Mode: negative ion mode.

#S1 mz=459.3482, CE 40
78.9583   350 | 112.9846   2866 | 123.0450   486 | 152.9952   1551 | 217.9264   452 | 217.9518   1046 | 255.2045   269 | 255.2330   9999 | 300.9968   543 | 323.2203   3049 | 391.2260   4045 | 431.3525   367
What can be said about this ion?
Tentative composition C29H47O4-. Another ion of the same compound would help confirm this. The spectrum may be mixed. RT = 10.5 min

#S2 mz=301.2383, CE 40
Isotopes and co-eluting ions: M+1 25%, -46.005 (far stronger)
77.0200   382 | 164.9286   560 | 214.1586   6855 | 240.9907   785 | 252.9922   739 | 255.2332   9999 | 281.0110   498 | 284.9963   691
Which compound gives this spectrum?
Ion formula C17H33O4-; adduct and structure open. RT = 10.4 min

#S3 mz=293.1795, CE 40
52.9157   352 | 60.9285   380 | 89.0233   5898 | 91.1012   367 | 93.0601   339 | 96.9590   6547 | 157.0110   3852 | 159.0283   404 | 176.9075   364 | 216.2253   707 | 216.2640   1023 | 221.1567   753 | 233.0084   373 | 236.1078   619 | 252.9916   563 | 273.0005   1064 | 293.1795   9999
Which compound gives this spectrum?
Formula candidates: C14H29O4S- 0.65. The first would be C14H30O4S as [M-H]-. If C14H29O4S-: assigned ions: 221.1567 C11H25O2S-, 96.9590 HO4S-, 89.0233 C3H5O3-. The spectrum may be mixed. RT = 10.5 min

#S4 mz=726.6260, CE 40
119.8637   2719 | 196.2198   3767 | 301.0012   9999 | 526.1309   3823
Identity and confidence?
Tentative composition C43H84NO7-. The spectrum may be mixed. RT = 10.5 min

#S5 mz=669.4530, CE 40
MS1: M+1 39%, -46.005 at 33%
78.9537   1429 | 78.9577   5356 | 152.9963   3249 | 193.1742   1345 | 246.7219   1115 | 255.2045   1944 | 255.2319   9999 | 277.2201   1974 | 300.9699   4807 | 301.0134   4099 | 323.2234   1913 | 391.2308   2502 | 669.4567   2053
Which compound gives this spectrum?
Tentative composition C37H66O8P-. A better scan would help confirm this. RT = 10.3 min

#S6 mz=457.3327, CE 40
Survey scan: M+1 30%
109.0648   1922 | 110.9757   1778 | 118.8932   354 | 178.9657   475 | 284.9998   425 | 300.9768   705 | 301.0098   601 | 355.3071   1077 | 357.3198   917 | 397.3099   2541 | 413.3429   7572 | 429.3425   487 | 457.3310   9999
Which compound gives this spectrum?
Ion formula C29H45O4-; adduct and structure open. RT = 10.4 min

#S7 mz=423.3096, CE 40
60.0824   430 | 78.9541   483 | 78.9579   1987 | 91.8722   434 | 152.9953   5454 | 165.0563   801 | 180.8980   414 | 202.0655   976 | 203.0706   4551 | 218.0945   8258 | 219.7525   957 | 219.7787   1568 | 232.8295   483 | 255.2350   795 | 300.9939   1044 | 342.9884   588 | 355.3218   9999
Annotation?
Tentative composition C23H44NaO5-. Another ion of the same compound would help confirm this. The spectrum may be mixed. RT = 10.5 min

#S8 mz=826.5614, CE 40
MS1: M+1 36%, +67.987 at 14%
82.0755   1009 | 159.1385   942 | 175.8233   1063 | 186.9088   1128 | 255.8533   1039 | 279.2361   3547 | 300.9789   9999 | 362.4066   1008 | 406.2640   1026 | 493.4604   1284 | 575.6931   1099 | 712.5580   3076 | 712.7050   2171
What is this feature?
Tentative composition C45H81NO10P-. RT = 10.4 min

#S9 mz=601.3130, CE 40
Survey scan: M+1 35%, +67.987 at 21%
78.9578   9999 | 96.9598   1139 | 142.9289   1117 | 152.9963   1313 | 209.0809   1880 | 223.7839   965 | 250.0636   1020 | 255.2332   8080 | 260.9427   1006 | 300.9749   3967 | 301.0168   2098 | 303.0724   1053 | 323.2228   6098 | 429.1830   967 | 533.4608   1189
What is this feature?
Tentative composition C28H51NaO10P-. Another ion of the same compound would help confirm this. RT = 10.3 min

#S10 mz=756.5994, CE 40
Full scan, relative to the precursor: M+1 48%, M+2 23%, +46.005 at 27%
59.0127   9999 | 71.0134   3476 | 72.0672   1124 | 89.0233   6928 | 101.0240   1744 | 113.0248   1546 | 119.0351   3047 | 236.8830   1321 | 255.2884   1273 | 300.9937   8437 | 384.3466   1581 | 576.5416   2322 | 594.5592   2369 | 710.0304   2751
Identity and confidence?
A weak lead: HexCer 37:1;O3, C43H83NO9, [M-H]-. A better scan would help confirm this. (p = 0.69). RT = 10.4 min.
Annotated peaks: 59.0127 C2H3O2-; 71.0134 C3H3O2-; 89.0233 C3H5O3-; 101.0240 C4H5O3-; 119.0351 C4H7O4-; 384.3466 C23H46NO3-; 594.5592 C41H72NO-

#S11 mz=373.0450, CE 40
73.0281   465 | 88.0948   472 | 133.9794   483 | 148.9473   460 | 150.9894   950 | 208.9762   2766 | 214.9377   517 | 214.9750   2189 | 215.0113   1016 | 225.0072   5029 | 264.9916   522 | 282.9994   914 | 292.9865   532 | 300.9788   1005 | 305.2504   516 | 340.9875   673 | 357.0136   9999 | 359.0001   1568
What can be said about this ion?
Formula candidates: C12H13N4O8S- 0.08. RT = 10.4 min

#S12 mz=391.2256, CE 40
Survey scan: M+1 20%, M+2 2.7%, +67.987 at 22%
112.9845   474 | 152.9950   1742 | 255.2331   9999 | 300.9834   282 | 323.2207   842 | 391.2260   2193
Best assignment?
Tentative composition C19H36O6P-. Another ion of the same compound would help confirm this. RT = 10.5 min

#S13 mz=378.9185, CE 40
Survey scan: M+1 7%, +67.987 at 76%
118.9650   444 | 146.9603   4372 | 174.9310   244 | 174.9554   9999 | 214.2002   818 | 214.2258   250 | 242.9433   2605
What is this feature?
Likely inorganic or metal-containing ion. (p = 0.80). RT = 10.5 min

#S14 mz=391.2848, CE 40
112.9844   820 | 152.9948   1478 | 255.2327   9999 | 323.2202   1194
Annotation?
Ion formula C24H39O4-; adduct and structure open. Another ion of the same compound would help confirm this. The spectrum may be mixed. RT = 10.4 min

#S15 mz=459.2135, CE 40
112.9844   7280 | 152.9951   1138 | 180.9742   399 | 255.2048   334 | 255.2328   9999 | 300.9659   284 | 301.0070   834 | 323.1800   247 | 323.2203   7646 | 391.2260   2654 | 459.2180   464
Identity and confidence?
Tentative composition C20H37NaO8P-. Class: Glycerophospholipids. Another ion of the same compound would help confirm this. (p = 0.83) The spectrum may be mixed. RT = 10.3 min.
Annotated peaks: 112.9844 C2H2NaO4-; 323.2203 C19H31O4-

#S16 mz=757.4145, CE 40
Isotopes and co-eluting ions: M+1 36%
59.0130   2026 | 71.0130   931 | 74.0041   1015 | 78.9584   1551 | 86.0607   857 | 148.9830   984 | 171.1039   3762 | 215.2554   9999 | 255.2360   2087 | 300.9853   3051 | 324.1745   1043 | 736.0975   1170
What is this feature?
No annotation. RT = 10.4 min

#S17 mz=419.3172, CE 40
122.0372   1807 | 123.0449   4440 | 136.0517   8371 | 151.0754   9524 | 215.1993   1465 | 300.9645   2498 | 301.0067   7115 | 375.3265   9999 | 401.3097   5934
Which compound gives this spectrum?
Tentative composition C26H43O4-. A better scan would help confirm this. (p = 0.88) The spectrum may be mixed. RT = 10.4 min.
Annotated peaks: 122.0372 C7H6O2-•; 123.0449 C7H7O2-; 136.0517 C8H8O2-•; 151.0754 C9H11O2-; 215.1993 C13H27O2-

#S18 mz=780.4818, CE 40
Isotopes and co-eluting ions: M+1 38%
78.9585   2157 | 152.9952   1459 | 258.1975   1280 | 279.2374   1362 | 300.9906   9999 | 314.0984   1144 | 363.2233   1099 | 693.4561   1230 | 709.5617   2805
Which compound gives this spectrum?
Tentative composition C42H71NO10P-. RT = 10.4 min

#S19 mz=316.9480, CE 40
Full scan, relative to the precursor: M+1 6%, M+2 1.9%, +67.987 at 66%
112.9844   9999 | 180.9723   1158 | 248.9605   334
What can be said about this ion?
Reads as salt cluster ion (C5HO6F6Na2-). (p = 0.95). RT = 10.5 min

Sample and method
Source: Triticum aestivum
Mass spectrometer: Thermo Q Exactive HF-X Orbitrap
Extract: 80% methanol
Material: grain
Method: negative polarity, C18
Strain: Zhengmai 7698
This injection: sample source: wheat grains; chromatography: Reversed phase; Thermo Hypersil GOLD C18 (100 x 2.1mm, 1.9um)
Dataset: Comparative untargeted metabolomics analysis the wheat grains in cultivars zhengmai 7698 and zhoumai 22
